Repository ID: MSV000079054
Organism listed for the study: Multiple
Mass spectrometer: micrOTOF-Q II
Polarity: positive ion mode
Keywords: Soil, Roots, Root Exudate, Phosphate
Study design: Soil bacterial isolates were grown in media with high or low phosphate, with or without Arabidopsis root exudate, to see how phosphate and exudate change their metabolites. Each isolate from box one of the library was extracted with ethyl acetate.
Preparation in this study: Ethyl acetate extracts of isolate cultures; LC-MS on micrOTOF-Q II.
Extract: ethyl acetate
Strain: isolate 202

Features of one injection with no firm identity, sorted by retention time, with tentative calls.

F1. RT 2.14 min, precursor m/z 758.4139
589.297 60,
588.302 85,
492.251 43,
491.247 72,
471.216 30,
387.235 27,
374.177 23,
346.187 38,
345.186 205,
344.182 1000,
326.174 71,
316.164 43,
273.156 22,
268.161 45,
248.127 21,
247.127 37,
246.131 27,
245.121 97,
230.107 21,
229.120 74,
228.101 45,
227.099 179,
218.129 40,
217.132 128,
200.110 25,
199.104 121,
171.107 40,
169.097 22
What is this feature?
Likely formula C37H55N7O10 ([M+H]+, ion C37H56N7O10+). Class: Carboxylic acids and derivatives. (p = 0.84).
Peaks: 268.161 C8H22N5O5+; 227.099 C5H15N4O6+; 199.104 C4H15N4O5+
Possible structures for C37H55N7O10 [M+H]+ (probability): 22% CC(NC(=O)C(N)C(C)C)C(=O)N1CCCC1C(=O)NC(Cc1ccccc1)C(=O)N1CCCC1C(=O)NC(CCC(=O)O)C(=O)NC(C(=O)O)C(C)C (in silico); 78% other

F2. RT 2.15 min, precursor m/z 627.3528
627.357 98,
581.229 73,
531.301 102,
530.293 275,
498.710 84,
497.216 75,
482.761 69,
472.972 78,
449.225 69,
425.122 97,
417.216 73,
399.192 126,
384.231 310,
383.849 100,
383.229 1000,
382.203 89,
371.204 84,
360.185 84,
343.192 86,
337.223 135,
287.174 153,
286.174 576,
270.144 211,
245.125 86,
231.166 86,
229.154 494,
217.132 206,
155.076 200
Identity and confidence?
Likely formula C32H46N6O7 ([M+H]+, ion C32H47N6O7+). (p = 0.74).
Peaks: 627.357 precursor; 530.293 C27H40N5O6+; 497.216 C24H29N6O6+; 382.203 C23H28NO4+; 245.125 C9H17N4O4+; 229.154 C11H21N2O3+
Possible structures for C32H46N6O7 [M+H]+ (probability): 47% Isoleucine, L-prolyl-phenylalanyl-prolylglycyl-prolyl-, CCC(C)C(NC(=O)C1CCCN1C(=O)CNC(=O)C1CCCN1C(=O)C(Cc1ccccc1)NC(=O)C1CCCN1)C(=O)O; 53% other

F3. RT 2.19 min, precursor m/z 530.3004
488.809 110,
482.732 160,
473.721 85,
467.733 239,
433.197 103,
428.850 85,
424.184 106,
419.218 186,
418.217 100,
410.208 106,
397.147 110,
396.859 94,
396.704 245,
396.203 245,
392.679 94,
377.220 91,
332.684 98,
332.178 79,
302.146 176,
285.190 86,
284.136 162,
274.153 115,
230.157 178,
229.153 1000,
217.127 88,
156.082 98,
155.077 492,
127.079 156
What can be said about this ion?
Tentatively CCC(C)C(NC(=O)C1CCCN1C(=O)CNC(=O)C1CCCN1C(=O)C(N)Cc1ccccc1)C(=O)O or a related isomer (C27H39N5O6, [M+H]+). A better scan would help confirm this. (p = 0.52).
Peaks: 419.218 C22H31N2O6+; 418.217 C25H28N3O3+; 332.178 C14H26N3O6+; 285.190 C13H25N4O3+; 284.136 C11H18N5O4+; 229.153 C11H21N2O3+
Possible structures for C27H39N5O6 [M+H]+ (probability): 33% CCC(C)C(NC(=O)C1CCCN1C(=O)CNC(=O)C1CCCN1C(=O)C(N)Cc1ccccc1)C(=O)O; 7% CC(C)CC(NC(=O)C1CCCN1C(=O)CNC(=O)C1CCCN1C(=O)C(N)Cc1ccccc1)C(=O)O (in silico); 3% CCC(C)C(NC(=O)C1CCCN1C(=O)C(Cc1ccccc1)NC(=O)C1CCCN1C(=O)CN)C(=O)O; 57% other

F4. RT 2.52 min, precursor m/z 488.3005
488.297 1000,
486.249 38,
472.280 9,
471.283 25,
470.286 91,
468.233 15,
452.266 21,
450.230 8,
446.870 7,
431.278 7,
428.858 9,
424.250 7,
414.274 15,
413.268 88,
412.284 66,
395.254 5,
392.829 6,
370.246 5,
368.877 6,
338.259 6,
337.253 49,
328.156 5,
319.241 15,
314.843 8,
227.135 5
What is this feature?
[M+Na]+ of C26H43NO6; best candidate, uncertain: glycocholic acid, CC(CCC(=O)NCC(=O)O)C1CCC2C3C(O)CC4CC(O)CCC4(C)C3CC(O)C12C. (p = 0.59).
Peaks: 488.297 precursor; 470.286 C26H41NNaO5+
Possible structures for C26H43NO6 [M+Na]+ (probability): 59% glycocholic acid, CC(CCC(=O)NCC(=O)O)C1CCC2C3C(O)CC4CC(O)CCC4(C)C3CC(O)C12C; 4% CC(CCC(=O)NCC(=O)O)C1CCC2C3(O)CCC4CC(O)CCC4(C)C3CC(O)C12C; 37% other

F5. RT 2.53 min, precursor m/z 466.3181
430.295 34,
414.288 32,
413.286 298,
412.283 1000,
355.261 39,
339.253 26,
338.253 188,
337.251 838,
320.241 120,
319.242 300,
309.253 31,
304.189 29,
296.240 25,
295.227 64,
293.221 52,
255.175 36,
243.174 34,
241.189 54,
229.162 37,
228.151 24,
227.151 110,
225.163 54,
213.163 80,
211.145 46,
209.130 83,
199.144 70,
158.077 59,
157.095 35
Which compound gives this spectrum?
[M+H]+ of C26H43NO6; best candidate, uncertain: glycocholic acid, CC(CCC(=O)NCC(=O)O)C1CCC2C3C(O)CC4CC(O)CCC4(C)C3CC(O)C12C. (p = 0.56).
Peaks: 412.283 C26H38NO3+; 337.251 C24H33O+; 320.241 C16H34NO5+; 319.242 C24H31+; 295.227 C18H31O3+; 225.163 C17H21+; 213.163 C16H21+; 209.130 C16H17+
Possible structures for C26H43NO6 [M+H]+ (probability): 56% glycocholic acid, CC(CCC(=O)NCC(=O)O)C1CCC2C3C(O)CC4CC(O)CCC4(C)C3CC(O)C12C; 6% CC(CCC(=O)NCC(=O)O)C1CCC2C3(O)CCC4CC(O)CCC4(C)C3CC(O)C12C; 38% other

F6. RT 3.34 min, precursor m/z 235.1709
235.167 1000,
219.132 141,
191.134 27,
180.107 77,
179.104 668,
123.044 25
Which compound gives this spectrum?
Tentative composition C15H23O2+. A better scan would help confirm this.

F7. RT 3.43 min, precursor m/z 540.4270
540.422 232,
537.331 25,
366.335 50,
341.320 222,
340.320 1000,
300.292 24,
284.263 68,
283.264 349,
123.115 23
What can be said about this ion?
Likely formula C31H57NO6 ([M+H]+, ion C31H58NO6+). Class: Fatty Acyls. (p = 0.81).
Peaks: 540.422 precursor; 366.335 C23H44NO2+; 340.320 C21H42NO2+; 283.264 C18H35O2+
Possible structures for C31H57NO6 [M+H]+ (probability): 23% CCCCCCCCCCCCCCCC(=O)OCCN1C(C)(C)CC(OC(=O)CCC(=O)O)CC1(C)C (in silico); 77% other

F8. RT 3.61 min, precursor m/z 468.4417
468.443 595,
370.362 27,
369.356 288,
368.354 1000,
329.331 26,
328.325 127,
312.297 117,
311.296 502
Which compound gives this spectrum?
Tentatively CCCCCCCCCCCCCCCCCC(=O)OCCN1C(C)(C)CC(O)CC1(C)C or a related isomer (C29H57NO3, [M+H]+). (p = 0.63).
Peaks: 468.443 precursor; 368.354 C23H46NO2+; 328.325 C20H42NO2+; 311.296 C20H39O2+
Possible structures for C29H57NO3 [M+H]+ (probability): 63% CCCCCCCCCCCCCCCCCC(=O)OCCN1C(C)(C)CC(O)CC1(C)C; 37% other
